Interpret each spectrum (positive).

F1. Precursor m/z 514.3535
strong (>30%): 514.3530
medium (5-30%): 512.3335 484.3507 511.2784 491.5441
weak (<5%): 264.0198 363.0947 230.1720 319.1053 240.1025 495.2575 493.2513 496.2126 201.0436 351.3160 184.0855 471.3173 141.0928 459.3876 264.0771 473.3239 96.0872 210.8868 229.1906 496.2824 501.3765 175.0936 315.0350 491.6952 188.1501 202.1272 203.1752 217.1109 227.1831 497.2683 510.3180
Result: Ion formula probably C31H48NO5+. Another ion of the same compound would help confirm this. tR 6.0 min.

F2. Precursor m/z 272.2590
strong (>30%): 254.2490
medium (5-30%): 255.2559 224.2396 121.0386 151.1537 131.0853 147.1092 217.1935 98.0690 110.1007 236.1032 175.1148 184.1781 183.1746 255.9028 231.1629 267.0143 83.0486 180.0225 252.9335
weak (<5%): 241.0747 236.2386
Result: Ion formula C16H34NO2+; adduct and structure open. A better scan would help confirm this. tR 6.0 min.

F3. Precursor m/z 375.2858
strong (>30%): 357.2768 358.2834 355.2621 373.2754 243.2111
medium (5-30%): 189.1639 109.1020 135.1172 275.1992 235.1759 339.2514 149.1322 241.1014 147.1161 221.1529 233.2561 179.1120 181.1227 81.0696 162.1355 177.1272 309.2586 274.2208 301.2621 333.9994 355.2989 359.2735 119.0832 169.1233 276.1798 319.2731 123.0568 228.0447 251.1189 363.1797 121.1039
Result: Fragments with one fitting formula: 149.1322 C11H17+, 147.1161 C11H15+, 135.1172 C10H15+, 81.0696 C6H9+. tR 6.0 min.

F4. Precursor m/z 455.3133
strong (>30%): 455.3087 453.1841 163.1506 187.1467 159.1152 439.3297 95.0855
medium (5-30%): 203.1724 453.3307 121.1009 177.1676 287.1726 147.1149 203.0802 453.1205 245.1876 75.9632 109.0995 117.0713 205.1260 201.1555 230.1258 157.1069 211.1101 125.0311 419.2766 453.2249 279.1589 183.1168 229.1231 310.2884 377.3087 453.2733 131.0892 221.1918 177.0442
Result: Fragments with one fitting formula: 121.1009 C9H13+, 95.0855 C7H11+. tR 6.0 min.

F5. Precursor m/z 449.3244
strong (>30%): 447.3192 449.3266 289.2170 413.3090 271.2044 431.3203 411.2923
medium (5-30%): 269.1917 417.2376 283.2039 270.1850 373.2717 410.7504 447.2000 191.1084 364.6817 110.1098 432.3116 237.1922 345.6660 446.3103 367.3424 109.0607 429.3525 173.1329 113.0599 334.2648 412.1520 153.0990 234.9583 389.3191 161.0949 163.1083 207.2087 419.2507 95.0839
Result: Ion formula probably C27H45O5+. A better scan would help confirm this. tR 6.0 min.

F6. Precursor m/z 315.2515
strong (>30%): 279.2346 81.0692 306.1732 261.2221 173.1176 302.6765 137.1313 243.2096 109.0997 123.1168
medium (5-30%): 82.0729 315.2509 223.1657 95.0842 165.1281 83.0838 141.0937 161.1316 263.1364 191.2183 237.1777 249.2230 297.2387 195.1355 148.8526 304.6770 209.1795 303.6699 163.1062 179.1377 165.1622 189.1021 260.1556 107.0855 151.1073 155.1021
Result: Ion formula C18H35O4+; adduct and structure open. A better scan would help confirm this. tR 6.0 min.

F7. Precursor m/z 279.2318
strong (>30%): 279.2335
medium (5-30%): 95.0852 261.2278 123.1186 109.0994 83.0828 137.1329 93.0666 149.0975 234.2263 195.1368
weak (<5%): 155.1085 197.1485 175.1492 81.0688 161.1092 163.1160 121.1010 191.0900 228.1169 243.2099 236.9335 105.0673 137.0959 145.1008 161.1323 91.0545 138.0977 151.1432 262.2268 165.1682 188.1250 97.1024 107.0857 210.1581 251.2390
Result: Losses from the precursor: 2 H2O to 243.2099. Fragments with one fitting formula: 161.1323 C12H17+, 137.1329 C10H17+, 137.0959 C9H13O+, 121.1010 C9H13+, 107.0857 C8H11+, 95.0852 C7H11+, 91.0545 C7H7+. tR 6.1 min.

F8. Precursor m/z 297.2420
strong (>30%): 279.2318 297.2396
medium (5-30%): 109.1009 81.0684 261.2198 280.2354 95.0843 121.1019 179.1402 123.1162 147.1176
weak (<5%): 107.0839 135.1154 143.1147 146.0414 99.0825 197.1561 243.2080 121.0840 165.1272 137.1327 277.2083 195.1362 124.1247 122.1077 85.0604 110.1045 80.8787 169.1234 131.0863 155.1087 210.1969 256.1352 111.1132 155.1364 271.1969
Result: Ion formula C18H33O3+; adduct and structure open. A better scan would help confirm this. (p = 0.98). tR 6.1 min.
Peak formulas, by exact mass: 297.2396 = precursor; 279.2318 = C18H31O2+ (H2O lost); 261.2198 = C18H29O+ (2 H2O lost); 165.1272 = C11H17O+; 123.1162 = C9H15+; 121.1019 = C9H13+; 109.1009 = C8H13+

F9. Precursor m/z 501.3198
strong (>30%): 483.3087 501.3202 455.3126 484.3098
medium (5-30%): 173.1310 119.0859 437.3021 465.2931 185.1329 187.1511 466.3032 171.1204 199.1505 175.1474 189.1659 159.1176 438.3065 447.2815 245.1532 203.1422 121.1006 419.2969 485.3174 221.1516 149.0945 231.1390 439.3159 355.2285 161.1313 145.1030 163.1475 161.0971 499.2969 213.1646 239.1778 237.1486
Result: Ion formula C30H45O6+; adduct and structure open. A better scan would help confirm this. tR 6.1 min.

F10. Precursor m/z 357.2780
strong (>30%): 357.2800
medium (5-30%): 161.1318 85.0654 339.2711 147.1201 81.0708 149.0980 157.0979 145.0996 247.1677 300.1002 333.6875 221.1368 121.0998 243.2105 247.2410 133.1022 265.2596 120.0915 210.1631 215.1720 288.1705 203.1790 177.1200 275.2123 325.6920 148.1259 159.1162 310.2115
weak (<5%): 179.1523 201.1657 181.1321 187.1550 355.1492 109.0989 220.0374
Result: Ion formula C24H37O2+; adduct and structure open. tR 6.2 min.

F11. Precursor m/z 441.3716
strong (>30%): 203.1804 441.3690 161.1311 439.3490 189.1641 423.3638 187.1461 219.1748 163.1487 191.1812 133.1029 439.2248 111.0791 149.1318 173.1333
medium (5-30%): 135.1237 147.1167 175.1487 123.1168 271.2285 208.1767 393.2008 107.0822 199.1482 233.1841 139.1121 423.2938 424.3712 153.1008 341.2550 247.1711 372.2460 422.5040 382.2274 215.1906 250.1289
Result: Fragments with one fitting formula: 149.1318 C11H17+, 147.1167 C11H15+, 139.1121 C9H15O+, 123.1168 C9H15+. tR 6.2 min.

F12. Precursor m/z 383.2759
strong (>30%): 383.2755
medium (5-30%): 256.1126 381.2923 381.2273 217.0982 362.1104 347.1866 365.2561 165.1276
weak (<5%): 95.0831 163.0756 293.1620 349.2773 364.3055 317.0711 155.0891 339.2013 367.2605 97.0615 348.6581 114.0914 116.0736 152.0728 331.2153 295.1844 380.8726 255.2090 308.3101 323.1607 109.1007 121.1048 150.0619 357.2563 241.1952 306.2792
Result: Ion formula C20H40NaO5+; adduct and structure open. Another ion of the same compound would help confirm this. tR 6.2 min.

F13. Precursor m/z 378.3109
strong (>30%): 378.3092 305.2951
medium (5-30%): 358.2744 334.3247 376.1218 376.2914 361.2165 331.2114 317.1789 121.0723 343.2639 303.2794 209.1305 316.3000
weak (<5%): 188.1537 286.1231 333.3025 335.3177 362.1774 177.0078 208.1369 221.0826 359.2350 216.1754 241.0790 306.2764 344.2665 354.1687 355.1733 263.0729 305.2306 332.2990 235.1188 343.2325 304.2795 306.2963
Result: Ion formula C22H40N3O2+; adduct and structure open. A better scan would help confirm this. tR 6.2 min.

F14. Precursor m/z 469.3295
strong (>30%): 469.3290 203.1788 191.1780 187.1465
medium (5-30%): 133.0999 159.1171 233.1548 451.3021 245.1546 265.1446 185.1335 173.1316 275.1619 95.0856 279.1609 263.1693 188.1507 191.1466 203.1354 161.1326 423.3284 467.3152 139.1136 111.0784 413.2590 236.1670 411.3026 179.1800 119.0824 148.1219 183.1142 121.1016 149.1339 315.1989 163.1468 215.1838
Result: Ion formula probably C30H45O4+. tR 6.2 min.

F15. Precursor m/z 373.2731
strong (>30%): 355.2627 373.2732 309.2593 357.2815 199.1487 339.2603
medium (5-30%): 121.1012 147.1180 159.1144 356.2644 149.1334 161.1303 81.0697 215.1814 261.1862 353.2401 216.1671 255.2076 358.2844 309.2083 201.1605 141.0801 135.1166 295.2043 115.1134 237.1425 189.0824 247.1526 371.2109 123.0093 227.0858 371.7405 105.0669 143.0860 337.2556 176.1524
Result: Ion formula C24H37O3+; adduct and structure open. tR 6.2 min.

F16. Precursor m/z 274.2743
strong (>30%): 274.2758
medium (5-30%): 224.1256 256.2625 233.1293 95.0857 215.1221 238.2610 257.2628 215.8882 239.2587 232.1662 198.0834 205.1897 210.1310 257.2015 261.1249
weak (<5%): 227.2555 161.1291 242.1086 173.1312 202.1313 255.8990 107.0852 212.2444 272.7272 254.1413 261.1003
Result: Losses from the precursor: H2O to 256.2625. tR 6.2 min.

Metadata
Organism or sample type: Mus musculus
Acquired on: maXis
Study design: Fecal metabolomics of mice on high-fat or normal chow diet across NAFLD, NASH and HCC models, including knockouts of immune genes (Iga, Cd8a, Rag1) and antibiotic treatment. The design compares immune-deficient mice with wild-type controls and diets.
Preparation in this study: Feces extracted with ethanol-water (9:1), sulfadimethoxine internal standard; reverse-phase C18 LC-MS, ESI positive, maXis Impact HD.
Antibiotics: none
Strain: FVB
Material: feces
Time: 2-3 months
Extract: ethanol-water (9:1)
Treatment: normal chow diet
Method: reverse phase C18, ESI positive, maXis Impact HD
Health: TGFbrko
Study: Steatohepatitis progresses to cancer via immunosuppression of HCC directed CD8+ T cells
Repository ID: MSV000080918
